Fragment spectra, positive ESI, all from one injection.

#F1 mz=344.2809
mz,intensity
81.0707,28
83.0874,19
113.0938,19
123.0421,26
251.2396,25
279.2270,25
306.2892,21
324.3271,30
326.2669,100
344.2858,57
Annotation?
By mass alone: 81.0707 C6H9+. tR 502 s.

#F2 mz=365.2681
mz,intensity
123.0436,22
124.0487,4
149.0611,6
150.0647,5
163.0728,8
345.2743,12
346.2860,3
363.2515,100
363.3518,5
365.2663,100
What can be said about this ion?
Best ion formula, uncertain: C20H38NaO4+. tR 502 s.

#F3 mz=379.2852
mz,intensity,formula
95.0846,12,C7H11+
111.0472,8,
123.0449,100,C7H7O2+
124.0454,7,
333.2780,16,C22H37O2+ loss of CH2O2
361.2736,88,C23H37O3+ loss of H2O
362.2784,25,
363.2773,8,
377.2637,8,
379.2874,59,C23H39O4+ precursor
Best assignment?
C23H39O4+; most likely C23H38O4 as [M+H]+. No structure assigned. This scan alone may not settle the call. Estimated probability 0.76. tR 503 s.

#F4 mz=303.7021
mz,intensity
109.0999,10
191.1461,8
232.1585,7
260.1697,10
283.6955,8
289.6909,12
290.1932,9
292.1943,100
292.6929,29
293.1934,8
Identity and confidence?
Unknown. tR 503 s.

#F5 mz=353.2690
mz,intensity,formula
109.1028,17,C8H13+
135.1188,18,
145.1051,18,
243.2133,35,C18H27+
261.2206,100,C18H29O+ loss of C3H8O3
262.2253,31,
279.2319,18,C18H31O2+ loss of C3H6O2
335.2550,20,
351.2892,18,
353.2687,95,C21H37O4+ precursor
What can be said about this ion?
Tentatively the lipid MG 18:3 (C21H36O4, [M+H]+). This scan alone may not settle the call. Estimated probability 0.64. tR 505 s.

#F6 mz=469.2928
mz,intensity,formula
98.9857,15,H4O4P+
155.0113,92,C3H8O5P+
173.0218,38,C3H10O6P+
229.0475,47,C6H14O7P+
395.2534,14,C19H40O6P+ loss of C3H6O2
427.3593,25,
428.3733,10,
467.3124,100,
467.3598,14,
469.2896,50,C22H46O8P+ precursor
Best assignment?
The ion is C22H46O8P+. Estimated probability 0.94. tR 505 s.

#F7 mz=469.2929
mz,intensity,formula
98.9834,21,H4O4P+
155.0103,100,C3H8O5P+
173.0221,38,C3H10O6P+
229.0479,42,C6H14O7P+
297.2848,9,
395.2527,12,
396.2580,7,
427.3565,15,
467.3115,93,
469.2925,51,C22H46O8P+ precursor
Which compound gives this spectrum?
Tentatively the lipid LPG O-16:1 (C22H45O8P, [M+H]+). Estimated probability 0.50. tR 506 s.

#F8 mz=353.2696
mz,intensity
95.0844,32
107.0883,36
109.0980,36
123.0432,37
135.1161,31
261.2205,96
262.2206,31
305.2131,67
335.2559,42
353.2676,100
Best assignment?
The ion is C21H37O4+. tR 507 s.

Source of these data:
Organism or sample type: Mus musculus
Instrument: maXis
Preparation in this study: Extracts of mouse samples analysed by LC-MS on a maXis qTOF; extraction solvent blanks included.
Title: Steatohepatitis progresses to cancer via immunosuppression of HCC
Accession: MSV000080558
